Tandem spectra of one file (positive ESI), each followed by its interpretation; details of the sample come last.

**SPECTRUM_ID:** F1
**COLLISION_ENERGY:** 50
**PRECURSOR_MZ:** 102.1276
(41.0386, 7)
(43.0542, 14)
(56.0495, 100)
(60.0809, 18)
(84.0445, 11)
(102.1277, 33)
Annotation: Ion C6H16N+, likely [M+H]+ of C6H15N; structure open. The spectrum may be mixed. Eluted at 19.9 min.

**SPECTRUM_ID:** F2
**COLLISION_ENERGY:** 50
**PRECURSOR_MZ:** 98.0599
(69.9274, 17)
(70.0651, 100) C4H8N+
(98.0600, 34) precursor
Annotation: [M+H-H2O]+ of C5H9NO2; best candidate, uncertain: Proline, O=C(O)C1CCCN1. A better scan would help confirm this. Confidence 0.53. Eluted at 19.9 min.
Candidates for C5H9NO2 [M+H-H2O]+, with the chance of each: Proline, O=C(O)C1CCCN1 53% | none of these 47%

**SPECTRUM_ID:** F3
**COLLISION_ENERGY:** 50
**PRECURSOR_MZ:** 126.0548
(58.9302, 35)
(70.0652, 54) C4H8N+
(73.0390, 34)
(98.0601, 68) C5H8NO+
(126.0553, 100) precursor
Annotation: Ion C6H8NO2+, likely [M+H]+ of C6H7NO2; structure open. Confidence 0.72. Eluted at 19.9 min.
Candidates, with the chance of each: 4-hydroxy-1-methylpyrrole-2-carbaldehyde, Cn1cc(O)cc1C=O as [M+H]+ 6% | O=C1CCCC(C(=O)O)N1 as [M+H-H2O]+ 3% | 2,3-dihydropyridin-6-yl formate, O=COC1=NCCC=C1 as [M+H]+ 3% | none of these 88%

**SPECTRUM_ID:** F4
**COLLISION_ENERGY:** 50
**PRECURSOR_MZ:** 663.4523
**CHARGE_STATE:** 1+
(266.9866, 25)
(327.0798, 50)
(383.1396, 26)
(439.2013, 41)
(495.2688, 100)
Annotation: Ion formula C42H64O4P+; adduct and structure open. Eluted at 19.9 min.

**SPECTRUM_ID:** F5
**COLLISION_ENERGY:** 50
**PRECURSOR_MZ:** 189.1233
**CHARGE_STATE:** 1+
(44.0495, 43) C2H6N+
(72.0807, 87) C4H10N+
(81.0906, 42)
(86.0965, 100) C5H12N+
(142.9605, 35)
Annotation: Ion C8H17N2O3+, likely [M+H]+ of C8H16N2O3; structure open. Confidence 0.78. Eluted at 19.9 min.

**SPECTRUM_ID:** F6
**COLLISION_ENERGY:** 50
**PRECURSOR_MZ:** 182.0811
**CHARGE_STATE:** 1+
(85.8883, 31)
(91.0544, 56) C7H7+ benzyl/tropylium
(109.0766, 38)
(110.0668, 35)
(123.0446, 100) C7H7O2+
(136.0757, 58) C8H10NO+ tyrosine immonium
Annotation: [M+H]+ of C9H11NO3, probably Tyrosine, NC(Cc1ccc(O)cc1)C(=O)O. Confidence 0.87. Eluted at 19.9 min.
Candidates for C9H11NO3 [M+H]+, with the chance of each: Tyrosine, NC(Cc1ccc(O)cc1)C(=O)O 87% | none of these 13%

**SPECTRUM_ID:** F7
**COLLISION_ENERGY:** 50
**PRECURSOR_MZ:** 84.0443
(56.0494, 94) C3H6N+
(68.9778, 10)
(76.9761, 11)
(84.0444, 100) precursor
Annotation: Ion C4H6NO+, likely [M+H]+ of C4H5NO; structure open. Confidence 0.88. The spectrum may be mixed. Eluted at 19.9 min.

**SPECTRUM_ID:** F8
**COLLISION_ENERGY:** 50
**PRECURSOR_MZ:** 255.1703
(70.0651, 62) C4H8N+
(86.0964, 100) C5H12N+
(144.9231, 42)
(160.1737, 39)
Annotation: Ion formula probably C13H23N2O3+. Confidence 0.51. Eluted at 19.9 min.

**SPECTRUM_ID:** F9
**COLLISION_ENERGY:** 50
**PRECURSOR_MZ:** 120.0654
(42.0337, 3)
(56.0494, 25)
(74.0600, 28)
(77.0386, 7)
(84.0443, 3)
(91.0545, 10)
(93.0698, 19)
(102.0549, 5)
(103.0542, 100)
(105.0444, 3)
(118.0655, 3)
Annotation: Ion formula C4H10NO3+; adduct and structure open. Eluted at 20.0 min.

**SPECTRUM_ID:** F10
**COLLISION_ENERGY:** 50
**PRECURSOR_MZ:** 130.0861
(56.0495, 7) C3H6N+
(67.0540, 2)
(70.0651, 2)
(84.0444, 83) C4H6NO+
(84.0807, 100) C5H10N+
(94.9455, 3)
(130.0860, 21) precursor
Annotation: [M+H]+ of C6H11NO2; best candidate, uncertain: Pipecolic acid, O=C(O)C1CCCCN1. Class: Carboxylic acids and derivatives. Confidence 0.70. The spectrum may be mixed. Eluted at 20.0 min.
Candidates for C6H11NO2 [M+H]+, with the chance of each: Pipecolic acid, O=C(O)C1CCCCN1 70% | none of these 30%

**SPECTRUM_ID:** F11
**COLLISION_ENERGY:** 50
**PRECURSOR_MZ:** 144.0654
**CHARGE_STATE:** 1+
(55.0546, 14) C4H7+
(70.0650, 53) C4H8N+
(98.0600, 54) C5H8NO+
(98.0964, 100)
(105.8777, 10)
Annotation: Ion C6H10NO3+, likely [M+H]+ of C6H9NO3; structure open. Confidence 0.90. Eluted at 20.0 min.

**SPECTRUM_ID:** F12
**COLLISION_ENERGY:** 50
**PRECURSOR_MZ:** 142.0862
(70.0650, 100) C4H8N+
(96.0810, 25) C6H10N+
(131.0927, 9)
(142.0862, 53) precursor
Annotation: Ion C7H12NO2+, likely [M+H]+ of C7H11NO2; structure open. Confidence 0.82. Eluted at 20.0 min.

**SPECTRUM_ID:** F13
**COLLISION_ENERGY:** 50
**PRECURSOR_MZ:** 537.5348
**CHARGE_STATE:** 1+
(93.0549, 7)
(281.2969, 15)
(282.2794, 100) C18H36NO+
(299.3054, 12) C18H39N2O+
(449.7665, 8)
Annotation: Tentatively N-[2-(hexadecanoylamino)ethyl]hexadecanamide, CCCCCCCCCCCCCCCC(=O)NCCNC(=O)CCCCCCCCCCCCCCC or a related isomer (C34H68N2O2, [M+H]+). Confidence 0.51. Eluted at 20.0 min.
Candidates for C34H68N2O2 [M+H]+, with the chance of each: N-[2-(hexadecanoylamino)ethyl]hexadecanamide, CCCCCCCCCCCCCCCC(=O)NCCNC(=O)CCCCCCCCCCCCCCC 42% | none of these 58%

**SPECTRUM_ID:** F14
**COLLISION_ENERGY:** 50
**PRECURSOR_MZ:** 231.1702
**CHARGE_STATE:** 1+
(55.0541, 16) C4H7+
(57.0570, 3)
(69.0699, 10) C5H9+
(70.0651, 4) C4H8N+
(72.0807, 100) C4H10N+
(86.0963, 83) C5H12N+
Annotation: Likely Valylleucine, CC(C)CC(NC(=O)C(N)C(C)C)C(=O)O or a close isomer (C11H22N2O3, [M+H]+). Class: Carboxylic acids and derivatives. Confidence 0.83. Eluted at 20.0 min.
Candidates for C11H22N2O3 [M+H]+, with the chance of each: Valylleucine, CC(C)CC(NC(=O)C(N)C(C)C)C(=O)O 29% | ValylIsoleucine, CCC(C)C(NC(=O)C(N)C(C)C)C(=O)O 4% | none of these 67%

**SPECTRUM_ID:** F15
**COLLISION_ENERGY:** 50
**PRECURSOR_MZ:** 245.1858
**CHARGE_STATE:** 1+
(69.0698, 10) C5H9+
(70.0651, 24) C4H8N+
(86.0964, 100) C5H12N+
(97.8616, 6)
(98.0603, 6) C5H8NO+
(107.0994, 5)
(120.0812, 9) C8H10N+
(155.1815, 5)
(181.0974, 7)
Annotation: Tentatively H-Leu-Ile-OH, CCC(C)C(NC(=O)C(N)CC(C)C)C(=O)O or a related isomer (C12H24N2O3, [M+H]+). Confidence 0.57. Eluted at 20.0 min.

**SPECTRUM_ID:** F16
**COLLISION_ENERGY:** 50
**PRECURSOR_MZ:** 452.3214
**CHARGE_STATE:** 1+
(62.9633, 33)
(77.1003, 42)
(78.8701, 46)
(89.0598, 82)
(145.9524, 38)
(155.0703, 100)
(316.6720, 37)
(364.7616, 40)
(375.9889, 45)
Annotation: Ion formula C22H46NO8+; adduct and structure open. A better scan would help confirm this. Some main peaks are unassigned, so the spectrum may be mixed. Eluted at 20.0 min.

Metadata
Source: Escherichia coli
Instrument: Thermo Orbitrap Exploris 240
Strain: clinical isolate
Time: 4 h
Material: culture supernatant
Dose: 4x MIC
Data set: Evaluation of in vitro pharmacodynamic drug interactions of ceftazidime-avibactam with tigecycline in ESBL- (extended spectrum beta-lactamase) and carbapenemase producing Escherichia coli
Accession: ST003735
